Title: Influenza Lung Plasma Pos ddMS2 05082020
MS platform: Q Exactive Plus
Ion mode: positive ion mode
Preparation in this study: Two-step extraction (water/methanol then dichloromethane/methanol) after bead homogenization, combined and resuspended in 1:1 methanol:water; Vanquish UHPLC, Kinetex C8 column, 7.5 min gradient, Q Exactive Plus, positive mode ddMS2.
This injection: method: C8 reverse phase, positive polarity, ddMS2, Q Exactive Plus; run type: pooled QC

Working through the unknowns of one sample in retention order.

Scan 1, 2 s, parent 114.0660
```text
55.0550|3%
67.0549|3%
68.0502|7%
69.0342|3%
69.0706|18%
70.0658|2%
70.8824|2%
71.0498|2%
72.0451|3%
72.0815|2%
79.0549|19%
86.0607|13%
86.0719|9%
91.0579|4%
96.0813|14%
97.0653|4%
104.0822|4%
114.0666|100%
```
The ion is C4H8N3O+. A better scan would help confirm this.

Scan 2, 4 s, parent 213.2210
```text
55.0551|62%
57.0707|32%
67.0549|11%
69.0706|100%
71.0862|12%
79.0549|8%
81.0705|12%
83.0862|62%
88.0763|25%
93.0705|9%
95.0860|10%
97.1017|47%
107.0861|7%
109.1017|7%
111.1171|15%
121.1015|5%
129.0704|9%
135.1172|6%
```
Likely formula C14H28O ([M+H]+, ion C14H29O+). Likely class: Fatty Acyls.
Assigned peaks: 55.0551 = C4H7+; 57.0707 = C4H9+; 67.0549 = C5H7+; 69.0706 = C5H9+; 71.0862 = C5H11+; 81.0705 = C6H9+; 83.0862 = C6H11+; 95.0860 = C7H11+; 97.1017 = C7H13+; 109.1017 = C8H13+; 111.1171 = C8H15+

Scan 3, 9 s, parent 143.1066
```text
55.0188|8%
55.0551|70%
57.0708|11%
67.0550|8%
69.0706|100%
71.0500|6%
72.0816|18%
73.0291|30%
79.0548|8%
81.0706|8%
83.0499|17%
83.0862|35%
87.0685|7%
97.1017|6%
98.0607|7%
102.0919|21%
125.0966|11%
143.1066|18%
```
Likely formula C8H14O2 ([M+H]+, ion C8H15O2+). Likely class: Lactones.
Assigned peaks: 55.0188 = C3H3O+; 55.0551 = C4H7+; 57.0708 = C4H9+; 67.0550 = C5H7+; 69.0706 = C5H9+; 71.0500 = C4H7O+; 73.0291 = C3H5O2+; 79.0548 = C6H7+; 81.0706 = C6H9+; 83.0499 = C5H7O+; 83.0862 = C6H11+; 97.1017 = C7H13+; 125.0966 = C8H13O+; 143.1066 = C8H15O2+ (precursor)
Structure candidates for C8H14O2 [M+H]+, most likely first: 21% gamma-Octanolactone, CCCCC1CCC(=O)O1; 15% CCCC1CCCC(=O)O1; 3% 5-butan-2-yloxolan-2-one, CCC(C)C1CCC(=O)O1; 61% other

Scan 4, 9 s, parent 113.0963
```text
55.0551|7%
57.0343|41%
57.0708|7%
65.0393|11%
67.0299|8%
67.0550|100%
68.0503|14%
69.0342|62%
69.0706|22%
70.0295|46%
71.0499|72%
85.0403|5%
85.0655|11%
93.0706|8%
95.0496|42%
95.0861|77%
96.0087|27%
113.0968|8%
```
Likely formula C7H12O ([M+H]+, ion C7H13O+). Likely class: Organooxygen compounds.
Assigned peaks: 55.0551 = C4H7+; 57.0343 = C3H5O+; 57.0708 = C4H9+; 65.0393 = C5H5+; 67.0550 = C5H7+; 69.0342 = C4H5O+; 69.0706 = C5H9+; 71.0499 = C4H7O+; 85.0655 = C5H9O+; 95.0861 = C7H11+; 113.0968 = C7H13O+ (precursor)
Structure candidates for C7H12O [M+H]+, most likely first: 26% 4-Heptenal, CCC=CCCC=O; 7% 2-methylcyclohexanone, CC1CCCCC1=O; 5% 1-Hepten-3-one, C=CC(=O)CCCC; 3% 1,6-Heptadien-4-ol, C=CCC(O)CC=C; 59% other

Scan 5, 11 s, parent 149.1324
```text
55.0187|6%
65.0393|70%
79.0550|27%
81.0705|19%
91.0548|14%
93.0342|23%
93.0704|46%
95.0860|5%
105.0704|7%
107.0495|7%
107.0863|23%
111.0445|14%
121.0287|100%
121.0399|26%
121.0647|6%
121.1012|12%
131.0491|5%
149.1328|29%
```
The ion is C11H17+.
Assigned peaks: 65.0393 = C5H5+; 79.0550 = C6H7+; 81.0705 = C6H9+; 91.0548 = C7H7+; 93.0704 = C7H9+; 95.0860 = C7H11+; 105.0704 = C8H9+; 107.0863 = C8H11+; 121.1012 = C9H13+; 149.1328 = C11H17+ (precursor)

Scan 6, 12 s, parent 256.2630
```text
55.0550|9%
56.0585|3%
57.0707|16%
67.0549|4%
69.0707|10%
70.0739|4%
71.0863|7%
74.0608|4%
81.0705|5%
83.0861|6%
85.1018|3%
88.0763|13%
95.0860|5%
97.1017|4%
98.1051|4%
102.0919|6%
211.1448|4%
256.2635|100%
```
Tentatively Palmitamide, CCCCCCCCCCCCCCCC(N)=O or a related isomer (C16H33NO, [M+H]+).
Assigned peaks: 55.0550 = C4H7+; 57.0707 = C4H9+; 67.0549 = C5H7+; 69.0707 = C5H9+; 71.0863 = C5H11+; 74.0608 = C3H8NO+; 81.0705 = C6H9+; 83.0861 = C6H11+; 85.1018 = C6H13+; 88.0763 = C4H10NO+; 95.0860 = C7H11+; 97.1017 = C7H13+; 102.0919 = C5H12NO+; 256.2635 = C16H34NO+ (precursor)
Structure candidates for C16H33NO [M+H]+, most likely first: 57% Palmitamide, CCCCCCCCCCCCCCCC(N)=O; 43% other

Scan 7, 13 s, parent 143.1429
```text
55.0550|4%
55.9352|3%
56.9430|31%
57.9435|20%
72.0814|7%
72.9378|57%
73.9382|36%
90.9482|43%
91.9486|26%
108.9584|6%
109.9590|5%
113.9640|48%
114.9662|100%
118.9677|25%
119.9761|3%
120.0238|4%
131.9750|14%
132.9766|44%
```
Likely inorganic or metal-containing ion.

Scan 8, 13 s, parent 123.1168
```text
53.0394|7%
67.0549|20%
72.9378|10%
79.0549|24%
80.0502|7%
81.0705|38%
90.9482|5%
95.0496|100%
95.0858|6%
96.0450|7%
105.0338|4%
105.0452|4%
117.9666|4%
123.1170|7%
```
Ion formula probably C9H15+.

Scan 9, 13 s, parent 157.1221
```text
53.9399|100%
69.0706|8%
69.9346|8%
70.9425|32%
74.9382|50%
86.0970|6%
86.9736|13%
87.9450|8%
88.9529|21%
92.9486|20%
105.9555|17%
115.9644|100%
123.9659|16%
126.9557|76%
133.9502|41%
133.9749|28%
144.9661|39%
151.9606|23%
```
Ion formula probably C9H17O2+. Some main peaks are unassigned, so the spectrum may be mixed.

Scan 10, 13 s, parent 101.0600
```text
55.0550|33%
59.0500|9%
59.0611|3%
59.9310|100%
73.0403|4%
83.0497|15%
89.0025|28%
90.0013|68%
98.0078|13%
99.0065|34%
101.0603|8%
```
The ion is C5H9O2+. A better scan would help confirm this. Some main peaks are unassigned, so the spectrum may be mixed.

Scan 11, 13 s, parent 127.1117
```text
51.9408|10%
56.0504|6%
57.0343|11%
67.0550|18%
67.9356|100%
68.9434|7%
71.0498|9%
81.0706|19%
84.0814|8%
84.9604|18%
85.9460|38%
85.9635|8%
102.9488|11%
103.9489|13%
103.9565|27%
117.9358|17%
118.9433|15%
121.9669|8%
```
Ion formula probably C8H15O+. Some main peaks are unassigned, so the spectrum may be mixed.

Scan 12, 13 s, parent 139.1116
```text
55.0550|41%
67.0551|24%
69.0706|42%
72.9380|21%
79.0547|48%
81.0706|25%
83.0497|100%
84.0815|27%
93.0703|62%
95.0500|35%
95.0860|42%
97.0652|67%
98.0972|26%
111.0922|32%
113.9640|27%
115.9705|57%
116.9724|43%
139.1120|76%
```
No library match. No formula scored well. Losses from the precursor: C3H6 to 97.0652, C2H6O to 93.0703, C4H8 to 83.0497. Low-mass fragments fit 111.0922 C6H11N2+, 98.0972 C6H12N+, 97.0652 C6H9O+, 95.0860 C7H11+, 95.0500 C6H7O+, 93.0703 C7H9+, 84.0815 C5H10N+, 83.0497 C5H7O+, 81.0706 C6H9+, 79.0547 C6H7+, 69.0706 C5H9+, 67.0551 C5H7+, 55.0550 C4H7+. Commonly read as 84.0815 (lysine or pipecolate immonium), though other structures fit.

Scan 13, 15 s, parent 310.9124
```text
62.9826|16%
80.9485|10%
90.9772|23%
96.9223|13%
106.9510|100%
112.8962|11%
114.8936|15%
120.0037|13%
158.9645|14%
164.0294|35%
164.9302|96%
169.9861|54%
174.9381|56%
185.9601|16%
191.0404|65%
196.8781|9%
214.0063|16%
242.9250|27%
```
Likely inorganic or metal-containing ion.

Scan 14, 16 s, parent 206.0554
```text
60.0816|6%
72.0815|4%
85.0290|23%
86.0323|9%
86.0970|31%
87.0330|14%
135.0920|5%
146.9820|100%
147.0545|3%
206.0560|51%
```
Likely Phosphocholine, C[N+](C)(C)CCOP(=O)([O-])O (C5H14NO4P, [M+Na]+). Likely class: Organic phosphoric acids and derivatives.
Assigned peaks: 60.0816 = C3H10N+ protonated trimethylamine; 86.0970 = C5H12N+; 146.9820 = C2H5NaO4P+; 206.0560 = C5H14NNaO4P+ (precursor)
Structure candidates for C5H14NO4P [M+Na]+, most likely first: 89% Phosphocholine, C[N+](C)(C)CCOP(=O)([O-])O; 11% other

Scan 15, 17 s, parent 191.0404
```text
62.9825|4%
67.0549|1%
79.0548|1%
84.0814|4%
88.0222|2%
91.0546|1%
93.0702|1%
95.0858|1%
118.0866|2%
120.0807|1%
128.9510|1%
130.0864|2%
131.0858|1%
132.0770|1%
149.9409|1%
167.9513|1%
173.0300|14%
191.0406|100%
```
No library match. No formula scored well. Losses from the precursor: H2O to 173.0300.

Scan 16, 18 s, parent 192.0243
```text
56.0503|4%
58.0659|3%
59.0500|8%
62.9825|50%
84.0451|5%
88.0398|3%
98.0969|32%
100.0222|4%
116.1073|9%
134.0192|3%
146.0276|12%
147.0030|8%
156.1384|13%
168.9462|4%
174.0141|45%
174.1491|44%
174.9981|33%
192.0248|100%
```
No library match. No formula scored well. Losses from the precursor: NH3 to 174.9981, H2O to 174.0141, CH3NO to 147.0030, C5H7NO3 to 62.9825.

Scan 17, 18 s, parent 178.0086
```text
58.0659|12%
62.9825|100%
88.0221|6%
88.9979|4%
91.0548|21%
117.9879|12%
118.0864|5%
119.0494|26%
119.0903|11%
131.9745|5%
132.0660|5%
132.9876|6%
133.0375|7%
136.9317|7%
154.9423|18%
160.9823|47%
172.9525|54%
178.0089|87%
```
Likely inorganic or metal-containing ion. A better scan would help confirm this.

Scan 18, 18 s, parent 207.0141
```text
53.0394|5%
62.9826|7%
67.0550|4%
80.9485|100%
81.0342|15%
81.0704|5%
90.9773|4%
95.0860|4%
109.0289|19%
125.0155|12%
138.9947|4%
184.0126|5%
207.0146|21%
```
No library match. No formula scored well.

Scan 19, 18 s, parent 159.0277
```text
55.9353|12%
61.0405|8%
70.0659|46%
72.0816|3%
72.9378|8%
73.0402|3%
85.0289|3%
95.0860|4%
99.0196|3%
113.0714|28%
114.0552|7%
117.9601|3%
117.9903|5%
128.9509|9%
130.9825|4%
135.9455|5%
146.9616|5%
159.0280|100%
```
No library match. No formula scored well. Low-mass fragments fit 99.0196 C3H3N2O2+, 85.0289 C4H5O2+.

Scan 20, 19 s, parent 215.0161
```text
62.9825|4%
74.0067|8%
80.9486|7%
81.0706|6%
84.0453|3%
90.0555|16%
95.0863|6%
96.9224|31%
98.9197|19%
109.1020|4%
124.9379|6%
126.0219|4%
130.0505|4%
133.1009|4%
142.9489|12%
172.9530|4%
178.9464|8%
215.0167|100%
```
Ion formula probably C6H8NaO7+. A better scan would help confirm this.

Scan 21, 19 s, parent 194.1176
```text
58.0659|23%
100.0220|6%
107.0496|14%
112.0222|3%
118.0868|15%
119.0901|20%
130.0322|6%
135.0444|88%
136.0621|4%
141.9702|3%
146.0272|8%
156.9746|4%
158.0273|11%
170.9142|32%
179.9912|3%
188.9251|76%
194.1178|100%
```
Tentatively (4-carboxyphenyl)methyl-trimethylazanium, C[N+](C)(C)Cc1ccc(C(=O)O)cc1 or a related isomer (C11H16NO2, [M]+).

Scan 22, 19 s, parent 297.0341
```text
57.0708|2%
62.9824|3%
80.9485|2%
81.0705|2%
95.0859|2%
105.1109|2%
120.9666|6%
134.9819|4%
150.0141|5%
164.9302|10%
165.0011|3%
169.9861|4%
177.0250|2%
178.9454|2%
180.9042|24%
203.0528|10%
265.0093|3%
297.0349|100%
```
Ion formula probably C7H15NaO9P+.

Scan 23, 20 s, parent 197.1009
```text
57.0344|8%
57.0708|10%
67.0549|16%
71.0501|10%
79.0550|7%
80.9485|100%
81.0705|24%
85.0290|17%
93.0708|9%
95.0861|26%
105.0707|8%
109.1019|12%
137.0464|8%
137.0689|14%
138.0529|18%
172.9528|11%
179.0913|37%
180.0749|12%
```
Ion formula probably C6H14N4NaO2+. A better scan would help confirm this.
Assigned peaks: 57.0344 = C3H5O+; 57.0708 = C4H9+; 71.0501 = C4H7O+; 85.0290 = C4H5O2+; 137.0689 = C5H10N2NaO+; 138.0529 = C5H9NNaO2+; 179.0913 = C6H12N4NaO+; 180.0749 = C6H11N3NaO2+
Structure candidates for C6H14N4O2 [M+Na]+, most likely first: 20% Arginine, NC(N)=NCCCC(N)C(=O)O; 80% other

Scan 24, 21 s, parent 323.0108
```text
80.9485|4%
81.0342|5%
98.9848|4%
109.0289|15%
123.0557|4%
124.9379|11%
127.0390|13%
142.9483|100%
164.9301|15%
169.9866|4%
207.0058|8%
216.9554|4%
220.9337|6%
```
Likely inorganic or metal-containing ion.

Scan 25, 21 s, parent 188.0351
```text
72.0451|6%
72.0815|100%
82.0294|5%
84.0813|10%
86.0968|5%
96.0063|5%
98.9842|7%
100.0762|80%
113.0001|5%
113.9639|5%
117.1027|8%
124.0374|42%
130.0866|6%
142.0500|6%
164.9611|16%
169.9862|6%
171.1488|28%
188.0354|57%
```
Likely Methionine sulfoxide, C[S+]([O-])CCC(N)C(=O)O (C5H11NO3S, [M+Na]+).
Assigned peaks: 72.0451 = C3H6NO+; 72.0815 = C4H10N+; 82.0294 = C4H4NO+; 84.0813 = C5H10N+; 96.0063 = C2H3NNaO2+; 100.0762 = C5H10NO+; 124.0374 = C4H7NNaO2+; 188.0354 = C5H11NNaO3S+ (precursor)
Structure candidates for C5H11NO3S [M+Na]+, most likely first: 84% Methionine sulfoxide, C[S+]([O-])CCC(N)C(=O)O; 16% other
